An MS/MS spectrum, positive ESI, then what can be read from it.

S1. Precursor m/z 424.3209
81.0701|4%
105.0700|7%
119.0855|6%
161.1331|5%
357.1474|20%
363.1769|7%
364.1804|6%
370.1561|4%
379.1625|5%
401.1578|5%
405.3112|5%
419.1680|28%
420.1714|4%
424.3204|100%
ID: Fragments with one fitting formula: 119.0855 C9H11+, 105.0700 C8H9+, 81.0701 C6H9+. No confident formula. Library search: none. RT 338 s.

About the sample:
Source: Homo sapiens
Mass spectrometer: Q Exactive
Study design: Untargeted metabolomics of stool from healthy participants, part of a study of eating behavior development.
Material: stool
Clinical group: healthy
Method: C18 RP-UHPLC, Q Exactive, positive mode
Extract: ethanol-water (9:1)
Project: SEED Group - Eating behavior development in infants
